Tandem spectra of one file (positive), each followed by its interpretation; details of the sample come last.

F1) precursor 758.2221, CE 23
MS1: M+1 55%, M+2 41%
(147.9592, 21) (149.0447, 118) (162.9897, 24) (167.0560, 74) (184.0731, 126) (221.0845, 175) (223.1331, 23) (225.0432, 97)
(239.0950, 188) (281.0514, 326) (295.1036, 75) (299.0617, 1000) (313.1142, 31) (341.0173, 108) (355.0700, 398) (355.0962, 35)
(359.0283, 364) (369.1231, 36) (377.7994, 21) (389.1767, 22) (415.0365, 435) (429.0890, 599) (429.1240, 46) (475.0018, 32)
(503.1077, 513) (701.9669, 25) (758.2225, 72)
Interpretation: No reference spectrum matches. Formula: undetermined. RT 12.0 min.

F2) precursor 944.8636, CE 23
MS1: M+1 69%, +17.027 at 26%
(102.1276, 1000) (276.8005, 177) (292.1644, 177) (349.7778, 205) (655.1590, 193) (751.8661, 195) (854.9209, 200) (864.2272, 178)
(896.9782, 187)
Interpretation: Tentative composition C60H114NO6+. RT 12.0 min.

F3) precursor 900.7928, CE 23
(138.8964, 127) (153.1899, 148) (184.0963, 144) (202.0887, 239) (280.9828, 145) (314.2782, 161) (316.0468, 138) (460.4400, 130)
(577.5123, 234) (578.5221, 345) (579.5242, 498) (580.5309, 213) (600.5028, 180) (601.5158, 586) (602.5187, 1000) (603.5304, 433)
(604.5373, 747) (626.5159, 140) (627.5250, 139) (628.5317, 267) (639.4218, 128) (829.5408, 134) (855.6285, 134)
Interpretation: Tentative composition C57H104NO6+. What was isolated is the M+2 isotope of that ion. RT 12.0 min.

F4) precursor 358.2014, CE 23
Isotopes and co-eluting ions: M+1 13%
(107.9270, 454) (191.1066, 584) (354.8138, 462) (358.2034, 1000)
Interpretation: Tentative composition C21H28NO4+. RT 12.0 min.

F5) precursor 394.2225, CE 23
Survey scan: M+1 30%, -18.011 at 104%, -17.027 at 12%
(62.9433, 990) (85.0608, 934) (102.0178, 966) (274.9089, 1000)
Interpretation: Tentative composition C21H32NO6+. A better scan would help confirm this. RT 12.0 min.

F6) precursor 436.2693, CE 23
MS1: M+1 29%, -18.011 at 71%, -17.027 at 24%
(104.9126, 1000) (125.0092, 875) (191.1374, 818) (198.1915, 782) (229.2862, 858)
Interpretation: Tentative composition C24H38NO6+. A better scan would help confirm this. Some main peaks are unassigned, so the spectrum may be mixed. RT 12.0 min.

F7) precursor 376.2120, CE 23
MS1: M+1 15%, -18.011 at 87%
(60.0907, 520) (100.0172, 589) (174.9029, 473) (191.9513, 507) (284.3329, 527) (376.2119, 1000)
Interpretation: Tentative composition C21H30NO5+. A better scan would help confirm this. Some main peaks are unassigned, so the spectrum may be mixed. RT 12.0 min.

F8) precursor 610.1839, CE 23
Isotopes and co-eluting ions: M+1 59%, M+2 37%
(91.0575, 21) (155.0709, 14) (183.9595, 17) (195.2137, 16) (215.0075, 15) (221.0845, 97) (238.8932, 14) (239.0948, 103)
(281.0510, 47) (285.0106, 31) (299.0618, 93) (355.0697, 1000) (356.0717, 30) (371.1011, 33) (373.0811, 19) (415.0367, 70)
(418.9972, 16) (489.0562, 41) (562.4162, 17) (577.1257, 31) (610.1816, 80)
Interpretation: Likely siloxane background ion. (p = 0.95). RT 12.0 min.

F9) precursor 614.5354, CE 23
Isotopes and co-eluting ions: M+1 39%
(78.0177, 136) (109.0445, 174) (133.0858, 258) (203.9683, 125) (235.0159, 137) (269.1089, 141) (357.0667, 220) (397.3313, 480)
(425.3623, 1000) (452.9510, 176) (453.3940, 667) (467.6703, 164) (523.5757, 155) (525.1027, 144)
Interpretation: Likely formula C36H68O6 ([M+NH4]+, ion C36H72NO6+). A better scan would help confirm this. (p = 0.76). RT 12.0 min.
Peak formulas, by exact mass: 453.3940 = C28H53O4+; 425.3623 = C26H49O4+; 397.3313 = C24H45O4+

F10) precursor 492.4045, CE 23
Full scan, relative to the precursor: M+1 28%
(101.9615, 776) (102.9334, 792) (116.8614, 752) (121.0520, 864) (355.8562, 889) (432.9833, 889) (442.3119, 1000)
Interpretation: Tentative composition C30H54NO4+. A better scan would help confirm this. Some main peaks are unassigned, so the spectrum may be mixed. RT 12.0 min.

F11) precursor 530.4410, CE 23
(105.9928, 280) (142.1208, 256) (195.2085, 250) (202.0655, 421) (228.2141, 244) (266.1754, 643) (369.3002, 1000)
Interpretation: Tentative composition C30H60NO6+. (p = 0.69). RT 12.1 min.
Peak formulas, by exact mass: 369.3002 = C22H41O4+; 266.1754 = C15H24NO3+

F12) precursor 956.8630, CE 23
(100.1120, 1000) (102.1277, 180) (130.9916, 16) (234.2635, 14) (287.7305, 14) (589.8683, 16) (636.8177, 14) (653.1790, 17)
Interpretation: Tentative composition C61H114NO6+. (p = 0.69). RT 12.1 min.

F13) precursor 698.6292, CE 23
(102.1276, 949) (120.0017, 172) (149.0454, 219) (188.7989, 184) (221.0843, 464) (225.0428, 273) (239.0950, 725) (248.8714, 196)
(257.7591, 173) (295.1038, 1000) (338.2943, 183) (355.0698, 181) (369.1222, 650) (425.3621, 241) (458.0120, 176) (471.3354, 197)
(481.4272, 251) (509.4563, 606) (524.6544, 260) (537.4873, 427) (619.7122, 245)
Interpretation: Composition C42H84NO6+; not identified further. The spectrum may be mixed. RT 12.1 min.

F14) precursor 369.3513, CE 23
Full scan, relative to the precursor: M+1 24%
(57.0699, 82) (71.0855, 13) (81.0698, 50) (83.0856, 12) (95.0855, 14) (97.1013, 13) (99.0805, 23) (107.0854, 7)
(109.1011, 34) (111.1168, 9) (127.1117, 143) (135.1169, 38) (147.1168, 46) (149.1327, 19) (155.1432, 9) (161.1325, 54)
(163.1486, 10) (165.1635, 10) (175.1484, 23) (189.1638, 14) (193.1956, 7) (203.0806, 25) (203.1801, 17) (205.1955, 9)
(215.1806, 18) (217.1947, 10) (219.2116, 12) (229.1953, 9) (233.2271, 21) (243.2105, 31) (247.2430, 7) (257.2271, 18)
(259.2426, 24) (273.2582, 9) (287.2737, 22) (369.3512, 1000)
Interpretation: Composition C27H45+; not identified further. Possibly formed in the source. (p = 1.00). RT 12.1 min.
Peak formulas, by exact mass: 369.3512 = C27H45+ precursor; 287.2737 = C21H35+; 273.2582 = C20H33+; 259.2426 = C19H31+; 257.2271 = C19H29+; 243.2105 = C18H27+; 233.2271 = C17H29+; 229.1953 = C17H25+; 219.2116 = C16H27+; 217.1947 = C16H25+; 205.1955 = C15H25+; 203.1801 = C15H23+; 193.1956 = C14H25+; 189.1638 = C14H21+; 175.1484 = C13H19+; 165.1635 = C12H21+; 163.1486 = C12H19+; 161.1325 = C12H17+; 149.1327 = C11H17+; 147.1168 = C11H15+; 135.1169 = C10H15+; 111.1168 = C8H15+; 109.1011 = C8H13+; 107.0854 = C8H11+; 97.1013 = C7H13+; 95.0855 = C7H11+; 83.0856 = C6H11+; 81.0698 = C6H9+; 71.0855 = C5H11+; 57.0699 = C4H9+

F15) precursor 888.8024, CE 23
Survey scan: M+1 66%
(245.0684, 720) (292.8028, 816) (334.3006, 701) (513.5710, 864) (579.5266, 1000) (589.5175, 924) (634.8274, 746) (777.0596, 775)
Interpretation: Composition C56H106NO6+; not identified further. A better scan would help confirm this. RT 12.1 min.

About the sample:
Species: Homo sapiens
Instrument: Thermo Orbitrap Exploris 240
Study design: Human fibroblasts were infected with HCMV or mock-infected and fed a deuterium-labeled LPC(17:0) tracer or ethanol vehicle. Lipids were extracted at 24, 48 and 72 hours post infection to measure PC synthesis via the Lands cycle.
Time: 24 hours post infection
Material: cultured fibroblast cells
Strain: HFF-hTERT fibroblasts
Treatment: mock infection
This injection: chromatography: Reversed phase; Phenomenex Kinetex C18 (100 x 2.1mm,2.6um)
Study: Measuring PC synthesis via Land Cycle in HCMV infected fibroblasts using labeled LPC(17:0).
